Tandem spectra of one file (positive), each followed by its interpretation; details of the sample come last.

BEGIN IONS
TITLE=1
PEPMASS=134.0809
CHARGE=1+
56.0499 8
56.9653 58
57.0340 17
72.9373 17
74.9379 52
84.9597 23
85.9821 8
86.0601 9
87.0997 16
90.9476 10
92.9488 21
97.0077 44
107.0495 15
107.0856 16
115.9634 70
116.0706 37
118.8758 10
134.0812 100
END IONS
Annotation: Precursor loses H2O to 116.0706. By mass alone: 116.0706 C5H10NO2+, 86.0601 C4H8NO+, 57.0340 C3H5O+, 56.0499 C3H6N+. RT 0.2 min.

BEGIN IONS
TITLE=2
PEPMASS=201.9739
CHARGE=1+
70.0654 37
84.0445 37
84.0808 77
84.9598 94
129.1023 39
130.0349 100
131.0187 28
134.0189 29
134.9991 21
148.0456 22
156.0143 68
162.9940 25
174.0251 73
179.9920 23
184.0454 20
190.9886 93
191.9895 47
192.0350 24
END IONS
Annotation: Unassigned. RT 0.2 min.

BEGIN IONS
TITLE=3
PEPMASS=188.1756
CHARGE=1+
70.0654 31 C4H8N+ (loss of C5H14N2O)
72.0810 62 C4H10N+ (loss of C5H12N2O)
74.0603 4 C3H8NO+ (loss of C6H14N2)
84.0446 6 C4H6NO+ (loss of C5H16N2)
84.0808 13 C5H10N+ (loss of C4H12N2O)
100.0756 46 C5H10NO+ (loss of C4H12N2)
116.0192 4
117.1022 7 C5H13N2O+ (loss of C4H9N)
129.1021 7 C6H13N2O+ (loss of C3H9N)
130.0863 6
134.0296 4
144.0141 13
148.0036 7
162.0247 16
166.0017 29
171.1491 24 C9H19N2O+ (loss of NH3)
184.0124 100
188.1757 18 precursor
END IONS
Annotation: [M+H]+ of C9H21N3O; best candidate, uncertain: N1-Acetylspermidine, CC(=O)NCCCNCCCCN. Class: Carboximidic acids and derivatives. RT 0.3 min.
Chance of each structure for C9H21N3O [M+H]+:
- 62% N1-Acetylspermidine, CC(=O)NCCCNCCCCN
- 5% N8-Acetylspermidine, CC(=O)NCCCCNCCCN
- 33% not listed

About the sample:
Species: Mus musculus
Instrument: Q Exactive
Study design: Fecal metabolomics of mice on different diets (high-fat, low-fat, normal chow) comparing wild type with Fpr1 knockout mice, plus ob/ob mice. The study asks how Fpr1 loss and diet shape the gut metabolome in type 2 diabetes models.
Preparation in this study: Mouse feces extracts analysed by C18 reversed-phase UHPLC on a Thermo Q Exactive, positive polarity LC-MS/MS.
Medium: high-fat diet
Material: feces
Data set: SEED - Fpr1
Repository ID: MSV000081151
